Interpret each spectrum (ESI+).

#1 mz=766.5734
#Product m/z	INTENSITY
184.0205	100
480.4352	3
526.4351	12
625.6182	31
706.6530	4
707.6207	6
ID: Best ion formula, uncertain: C44H81NO7P+. A better scan would help confirm this. Some main peaks are unassigned, so the spectrum may be mixed. Eluted at 55.9 min.

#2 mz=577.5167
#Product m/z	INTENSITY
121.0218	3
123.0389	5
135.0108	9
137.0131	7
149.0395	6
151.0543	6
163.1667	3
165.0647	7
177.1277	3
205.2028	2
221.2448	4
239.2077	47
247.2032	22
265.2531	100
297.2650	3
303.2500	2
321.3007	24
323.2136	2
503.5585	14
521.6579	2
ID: Best ion formula, uncertain: C37H69O4+. Eluted at 56.0 min.

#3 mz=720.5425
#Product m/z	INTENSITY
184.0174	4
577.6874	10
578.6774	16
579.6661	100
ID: Best ion formula, uncertain: C39H77NO8P+. What was isolated is the M+2 isotope of that ion. Eluted at 56.1 min.

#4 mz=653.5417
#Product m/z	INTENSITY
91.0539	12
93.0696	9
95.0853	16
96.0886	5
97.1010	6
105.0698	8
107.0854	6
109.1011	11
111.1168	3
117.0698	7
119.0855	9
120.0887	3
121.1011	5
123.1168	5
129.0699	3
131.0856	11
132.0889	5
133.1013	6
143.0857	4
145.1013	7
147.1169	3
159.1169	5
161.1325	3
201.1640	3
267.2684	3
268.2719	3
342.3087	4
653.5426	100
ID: Fragments with one fitting formula: 161.1325 C12H17+, 159.1169 C12H15+, 147.1169 C11H15+, 145.1013 C11H13+, 143.0857 C11H11+, 133.1013 C10H13+, 131.0856 C10H11+, 129.0699 C10H9+, 123.1168 C9H15+, 121.1011 C9H13+, 119.0855 C9H11+, 117.0698 C9H9+, 111.1168 C8H15+, 109.1011 C8H13+, 107.0854 C8H11+, 105.0698 C8H9+, 97.1010 C7H13+, 95.0853 C7H11+, 93.0696 C7H9+, 91.0539 C7H7+. Commonly read as 91.0539 (benzyl or tropylium), though other structures fit. Eluted at 56.2 min.

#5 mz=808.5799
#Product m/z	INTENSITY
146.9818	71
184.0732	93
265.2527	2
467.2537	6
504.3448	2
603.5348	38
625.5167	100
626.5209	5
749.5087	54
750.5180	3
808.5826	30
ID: Best ion formula, uncertain: C44H84NNaO8P+. Class: Glycerophospholipids. A better scan would help confirm this. Eluted at 56.6 min.
Fragment ions: 146.9818 C2H5NaO4P+; 467.2537 C23H41NaO6P+; 749.5087 C41H75NaO8P+ loss of C3H9N; 808.5826 C44H84NNaO8P+ (precursor)

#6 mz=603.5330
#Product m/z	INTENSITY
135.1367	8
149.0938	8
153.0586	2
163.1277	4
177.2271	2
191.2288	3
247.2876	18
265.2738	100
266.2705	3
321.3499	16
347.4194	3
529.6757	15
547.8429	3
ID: Composition C39H71O4+; not identified further. A better scan would help confirm this. Some main peaks are unassigned, so the spectrum may be mixed. Eluted at 56.7 min.

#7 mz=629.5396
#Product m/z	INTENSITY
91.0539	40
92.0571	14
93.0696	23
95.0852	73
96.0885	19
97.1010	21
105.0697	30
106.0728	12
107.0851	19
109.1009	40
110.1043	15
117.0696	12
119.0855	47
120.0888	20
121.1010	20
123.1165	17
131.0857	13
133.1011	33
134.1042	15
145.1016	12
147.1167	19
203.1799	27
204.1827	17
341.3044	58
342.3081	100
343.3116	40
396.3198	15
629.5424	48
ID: Best ion formula, uncertain: C41H71O4+. What was isolated is the M+2 isotope of that ion. Eluted at 56.7 min.

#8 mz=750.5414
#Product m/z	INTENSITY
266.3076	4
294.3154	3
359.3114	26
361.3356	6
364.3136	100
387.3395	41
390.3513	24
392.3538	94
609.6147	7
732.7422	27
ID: A weak lead: PE 38:4, C43H78NO8P, [M+H-H2O]+. Eluted at 56.8 min.
Fragment ions: 392.3538 C25H46NO2+

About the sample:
Sample origin: Papio anubis
Mass spectrometer: LTQ Orbitrap Velos (Thermo Scientific)
Preparation in this study: Lipid extraction from fetal left ventricle tissue; nanoACQUITY UPLC HSS T3 reverse-phase column, positive ESI, LTQ Orbitrap Velos, m/z 200-2000.
Material: fetal cardiac tissue
Study: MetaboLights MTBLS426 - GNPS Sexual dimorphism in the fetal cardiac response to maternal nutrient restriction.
Tags: Papio anubis
